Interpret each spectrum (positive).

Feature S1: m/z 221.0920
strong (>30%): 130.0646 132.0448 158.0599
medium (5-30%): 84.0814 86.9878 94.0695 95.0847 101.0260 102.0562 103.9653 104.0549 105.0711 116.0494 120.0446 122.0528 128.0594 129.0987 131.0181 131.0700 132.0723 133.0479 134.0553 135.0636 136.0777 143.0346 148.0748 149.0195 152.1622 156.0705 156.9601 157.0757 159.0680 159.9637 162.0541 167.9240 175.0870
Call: Tentatively Oxindolylalanine, NC(CC1C(=O)Nc2ccccc21)C(=O)O (C11H12N2O3, [M+H]+). Confidence 0.64. Retention 107 s.
Structure candidates for C11H12N2O3 [M+H]+, most likely first: Oxindolylalanine, NC(CC1C(=O)Nc2ccccc21)C(=O)O: 64%; something else: 36%
Peak assignments: m/z 84.0814 C5H10N+; m/z 95.0847 C7H11+; m/z 116.0494 C8H6N+; m/z 120.0446 C7H6NO+; m/z 130.0646 C9H8N+ (loss of C2H5NO3); m/z 132.0448 C8H6NO+ (loss of C3H7NO2); m/z 148.0748 C9H10NO+ (loss of C2H3NO2); m/z 157.0757 C10H9N2+ (loss of CH2O2 + H2O); m/z 158.0599 C10H8NO+ (loss of CH5NO2); m/z 162.0541 C9H8NO2+ (loss of C2H5NO); m/z 175.0870 C10H11N2O+ (loss of CH2O2)

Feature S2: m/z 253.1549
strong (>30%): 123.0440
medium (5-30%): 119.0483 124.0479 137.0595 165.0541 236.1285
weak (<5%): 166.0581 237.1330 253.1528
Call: [M+H]+ of C13H20N2O3, probably N-(4-aminobutyl)-3-(3,4-dihydroxyphenyl)propanimidic acid, NCCCCNC(=O)CCc1ccc(O)c(O)c1. Class: Phenols. Confidence 0.72. Retention 108 s.
Structure candidates for C13H20N2O3 [M+H]+, most likely first: N-(4-aminobutyl)-3-(3,4-dihydroxyphenyl)propanimidic acid, NCCCCNC(=O)CCc1ccc(O)c(O)c1: 72%; something else: 28%
Peak assignments: m/z 119.0483 C8H7O+; m/z 123.0440 C7H7O2+ (*Cc1ccc(O)c(O)c1); m/z 137.0595 C8H9O2+ (*CCc1ccc(O)c(O)c1); m/z 165.0541 C9H9O3+ (*C(=O)CCc1ccc(O)c(O)c1); m/z 236.1285 C13H18NO3+ (loss of NH3); m/z 253.1528 precursor

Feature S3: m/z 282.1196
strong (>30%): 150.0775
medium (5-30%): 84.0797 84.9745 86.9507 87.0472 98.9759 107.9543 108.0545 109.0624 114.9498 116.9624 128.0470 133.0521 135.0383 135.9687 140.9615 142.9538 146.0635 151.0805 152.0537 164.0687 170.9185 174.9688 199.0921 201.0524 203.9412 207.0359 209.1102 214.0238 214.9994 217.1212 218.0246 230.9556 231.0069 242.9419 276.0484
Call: Ion formula probably C11H16N5O4+. Some main peaks are unassigned, so the spectrum may be mixed. Retention 127 s.

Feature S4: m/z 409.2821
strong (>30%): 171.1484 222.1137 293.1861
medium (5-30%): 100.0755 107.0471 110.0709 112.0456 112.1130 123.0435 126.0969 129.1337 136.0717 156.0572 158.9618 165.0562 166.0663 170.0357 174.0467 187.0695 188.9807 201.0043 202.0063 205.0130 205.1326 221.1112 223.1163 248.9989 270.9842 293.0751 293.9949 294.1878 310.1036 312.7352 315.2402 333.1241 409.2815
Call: Ion C21H37N4O4+, likely [M+H]+ of C21H36N4O4; structure open. Class: Phenols. This scan alone may not settle the call. Confidence 0.88. Retention 138 s.
Structure candidates for C21H36N4O4 [M+H]+, most likely first: CC(=O)NCCCNCCCCNCCCNC(=O)CCc1ccc(O)c(O)c1 (in silico): 16%; something else: 84%
Peak assignments: m/z 100.0755 C5H10NO+; m/z 110.0709 C5H8N3+; m/z 112.1130 C7H14N+; m/z 123.0435 C7H7O2+; m/z 136.0717 C3H10N3O3+; m/z 165.0562 C12H7N+•; m/z 171.1484 C9H19N2O+; m/z 205.1326 C12H17N2O+; m/z 222.1137 C12H16NO3+; m/z 293.1861 C16H25N2O3+; m/z 409.2815 precursor

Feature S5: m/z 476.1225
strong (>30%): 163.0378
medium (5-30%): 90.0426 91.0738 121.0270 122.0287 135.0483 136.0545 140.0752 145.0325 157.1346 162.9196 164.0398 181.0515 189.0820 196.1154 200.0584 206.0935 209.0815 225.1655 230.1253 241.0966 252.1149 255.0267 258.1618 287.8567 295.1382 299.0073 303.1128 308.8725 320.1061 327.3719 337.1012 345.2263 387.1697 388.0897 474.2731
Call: Ion formula probably C22H22NO11+. This scan alone may not settle the call. Confidence 0.55. Retention 141 s.
Peak assignments: m/z 163.0378 C9H7O3+; m/z 209.0815 C11H13O4+; m/z 388.0897 C15H18NO11+ (loss of C7H4)

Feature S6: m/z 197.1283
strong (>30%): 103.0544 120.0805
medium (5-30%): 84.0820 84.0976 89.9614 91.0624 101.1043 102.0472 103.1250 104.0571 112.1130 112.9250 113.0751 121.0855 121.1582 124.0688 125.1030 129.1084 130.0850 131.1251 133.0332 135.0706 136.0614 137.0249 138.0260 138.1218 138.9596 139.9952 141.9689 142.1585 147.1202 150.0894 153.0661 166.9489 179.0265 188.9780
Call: Ion formula probably C10H17N2O2+. Retention 163 s.

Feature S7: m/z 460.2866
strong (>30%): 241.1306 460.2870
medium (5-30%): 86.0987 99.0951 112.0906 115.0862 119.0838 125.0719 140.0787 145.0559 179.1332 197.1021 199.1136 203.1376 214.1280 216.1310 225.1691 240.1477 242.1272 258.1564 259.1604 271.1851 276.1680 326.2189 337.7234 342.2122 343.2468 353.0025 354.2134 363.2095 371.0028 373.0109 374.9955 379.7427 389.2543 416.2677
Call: Small ions: 125.0719 C6H9N2O+, 115.0862 C5H11N2O+. No formula scored well. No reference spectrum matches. Retention 163 s.

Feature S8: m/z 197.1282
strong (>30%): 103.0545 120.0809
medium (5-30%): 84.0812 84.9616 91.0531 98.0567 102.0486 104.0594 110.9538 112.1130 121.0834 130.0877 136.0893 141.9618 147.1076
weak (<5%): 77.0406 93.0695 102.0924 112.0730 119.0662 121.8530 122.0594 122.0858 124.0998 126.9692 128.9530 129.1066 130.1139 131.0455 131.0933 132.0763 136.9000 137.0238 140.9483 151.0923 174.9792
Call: Tentatively Methyl l-phenylalaninate, COC(=O)C(N)Cc1ccccc1 or a related isomer (C10H13NO2, [M+NH4]+). Confidence 0.51. Retention 164 s.
Structure candidates for C10H13NO2 [M+NH4]+, most likely first: Methyl l-phenylalaninate, COC(=O)C(N)Cc1ccccc1: 40%; N-(2-hydroxy-2-phenylethyl)acetamide, CC(=O)NCC(O)c1ccccc1: 4%; something else: 56%
Peak assignments: m/z 84.0812 C5H10N+; m/z 91.0531 C7H7+; m/z 93.0695 C7H9+; m/z 103.0545 C8H7+ (loss of C2H10N2O2); m/z 112.1130 C7H14N+ (loss of C3H3NO2); m/z 122.0594 C7H8NO+ (loss of C3H9NO)

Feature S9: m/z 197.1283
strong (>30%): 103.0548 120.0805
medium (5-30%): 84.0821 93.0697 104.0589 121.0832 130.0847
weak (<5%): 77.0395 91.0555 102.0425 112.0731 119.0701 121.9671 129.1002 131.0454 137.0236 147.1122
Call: Tentatively Methyl l-phenylalaninate, COC(=O)C(N)Cc1ccccc1 or a related isomer (C10H13NO2, [M+NH4]+). Confidence 0.53. Retention 168 s.
Structure candidates for C10H13NO2 [M+NH4]+, most likely first: Methyl l-phenylalaninate, COC(=O)C(N)Cc1ccccc1: 42%; N-(2-hydroxy-2-phenylethyl)acetamide, CC(=O)NCC(O)c1ccccc1: 4%; something else: 54%
Peak assignments: m/z 93.0697 C7H9+; m/z 103.0548 C8H7+ (loss of C2H10N2O2)

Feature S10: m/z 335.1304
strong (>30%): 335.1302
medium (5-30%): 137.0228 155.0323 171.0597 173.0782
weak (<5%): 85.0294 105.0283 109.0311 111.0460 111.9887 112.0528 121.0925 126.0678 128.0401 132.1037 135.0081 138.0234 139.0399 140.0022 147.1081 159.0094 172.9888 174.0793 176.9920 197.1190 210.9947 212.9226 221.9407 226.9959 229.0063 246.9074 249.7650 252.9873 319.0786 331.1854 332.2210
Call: Losses from the precursor: C6H10O5 to 173.0782. Small ions: 85.0294 C4H5O2+. No formula scored well. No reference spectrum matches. Retention 168 s.

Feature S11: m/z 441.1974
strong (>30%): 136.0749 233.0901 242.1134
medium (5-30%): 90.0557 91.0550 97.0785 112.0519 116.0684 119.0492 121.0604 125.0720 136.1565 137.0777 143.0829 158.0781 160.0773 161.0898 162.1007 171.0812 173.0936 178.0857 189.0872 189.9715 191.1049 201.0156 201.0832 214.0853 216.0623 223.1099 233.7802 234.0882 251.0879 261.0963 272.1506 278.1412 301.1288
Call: Small ions: 125.0720 C6H9N2O+, 91.0550 C7H7+, 90.0557 C3H8NO2+. No formula scored well. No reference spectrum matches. Retention 168 s.

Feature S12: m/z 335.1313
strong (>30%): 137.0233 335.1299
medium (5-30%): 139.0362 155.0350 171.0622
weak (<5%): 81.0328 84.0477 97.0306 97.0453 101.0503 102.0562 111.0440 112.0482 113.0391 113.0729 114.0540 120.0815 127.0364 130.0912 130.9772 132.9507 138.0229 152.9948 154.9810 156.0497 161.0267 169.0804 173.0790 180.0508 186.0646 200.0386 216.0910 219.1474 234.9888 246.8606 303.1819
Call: Losses from the precursor: C6H10O5 to 173.0790. Small ions: 113.0391 C9H5+. No formula scored well. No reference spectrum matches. Retention 169 s.

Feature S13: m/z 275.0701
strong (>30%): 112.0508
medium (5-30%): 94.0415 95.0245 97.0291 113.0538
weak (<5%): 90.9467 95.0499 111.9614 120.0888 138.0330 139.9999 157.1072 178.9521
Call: Small ions: 97.0291 C5H5O2+. Ranked ion formulas (unconfirmed): C10H15N2O5S+ (score 0.10, explains 63%). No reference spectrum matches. Retention 172 s.

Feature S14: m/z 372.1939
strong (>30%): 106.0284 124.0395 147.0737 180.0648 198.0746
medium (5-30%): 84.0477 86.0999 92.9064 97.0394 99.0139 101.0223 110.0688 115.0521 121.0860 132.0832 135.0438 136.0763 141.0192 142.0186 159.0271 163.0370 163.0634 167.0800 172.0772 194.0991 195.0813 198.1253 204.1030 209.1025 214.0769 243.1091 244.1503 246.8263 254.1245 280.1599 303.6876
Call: Small ions: 141.0192 C6H5O4+, 136.0763 C8H10NO+, 121.0860 C5H13O3+, 97.0394 C4H5N2O+. Commonly read as 136.0763 (tyrosine immonium), though other structures fit. No formula scored well. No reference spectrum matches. Retention 181 s.

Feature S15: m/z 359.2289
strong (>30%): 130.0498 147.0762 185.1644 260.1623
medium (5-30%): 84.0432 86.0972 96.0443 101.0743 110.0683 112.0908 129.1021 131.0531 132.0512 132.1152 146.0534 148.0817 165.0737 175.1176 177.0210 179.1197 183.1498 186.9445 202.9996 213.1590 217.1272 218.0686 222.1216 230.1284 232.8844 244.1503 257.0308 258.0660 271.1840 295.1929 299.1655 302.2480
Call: Ion formula probably C16H31N4O5+. Confidence 0.76. Retention 188 s.
Structure candidates for C16H30N4O5 [M+H]+, most likely first: Val-Ile-Gln, CCC(C)C(NC(=O)C(N)C(C)C)C(=O)NC(CCC(N)=O)C(=O)O: 15%; Val-Leu-Gln, CC(C)CC(NC(=O)C(N)C(C)C)C(=O)NC(CCC(N)=O)C(=O)O: 12%; Ile-Val-Gln, CCC(C)C(N)C(=O)NC(C(=O)NC(CCC(N)=O)C(=O)O)C(C)C: 8%; Leu-Val-Gln, CC(C)CC(N)C(=O)NC(C(=O)NC(CCC(N)=O)C(=O)O)C(C)C: 7%; something else: 58%
Peak assignments: m/z 86.0972 C5H12N+; m/z 96.0443 C5H6NO+; m/z 130.0498 C5H8NO3+; m/z 147.0762 C5H11N2O3+; m/z 175.1176 C6H15N4O2+; m/z 183.1498 C10H19N2O+; m/z 185.1644 C10H21N2O+; m/z 213.1590 C11H21N2O2+; m/z 230.1284 C13H16N3O+

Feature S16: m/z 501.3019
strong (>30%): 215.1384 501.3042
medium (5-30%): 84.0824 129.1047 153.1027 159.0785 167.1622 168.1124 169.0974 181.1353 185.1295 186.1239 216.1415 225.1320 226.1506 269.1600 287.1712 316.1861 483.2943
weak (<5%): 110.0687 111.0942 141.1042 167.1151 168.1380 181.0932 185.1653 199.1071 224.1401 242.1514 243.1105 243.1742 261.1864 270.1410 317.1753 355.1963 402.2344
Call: Ion C22H41N6O7+, likely [M+H]+ of C22H40N6O7; structure open. Confidence 0.76. Retention 191 s.
Peak assignments: m/z 153.1027 C8H13N2O+; m/z 168.1124 C8H14N3O+; m/z 168.1380 C10H18NO+; m/z 169.0974 C8H13N2O2+; m/z 181.0932 C4H13N4O4+; m/z 185.1295 C9H17N2O2+; m/z 185.1653 C10H21N2O+; m/z 186.1239 C8H16N3O2+; m/z 199.1071 C9H15N2O3+; m/z 215.1384 C10H19N2O3+; m/z 224.1401 C11H18N3O2+; m/z 226.1506 C6H20N5O4+; m/z 243.1742 C17H23O+; m/z 261.1864 C17H25O2+; m/z 270.1410 C7H20N5O6+; m/z 287.1712 C12H23N4O4+; m/z 316.1861 C14H26N3O5+; m/z 355.1963 C16H27N4O5+; m/z 402.2344 C17H32N5O6+ (loss of C5H9NO); m/z 483.2943 C22H39N6O6+ (loss of H2O); m/z 501.3042 precursor

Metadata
Species: Solanum tuberosum
MS platform: maXis Impact
Treatment: Baked
Material: potato tuber
Strain: Russet Burbank
Flesh color: White
Method: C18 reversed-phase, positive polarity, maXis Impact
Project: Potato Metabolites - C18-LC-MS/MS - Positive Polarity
Keywords: Potato metabolites
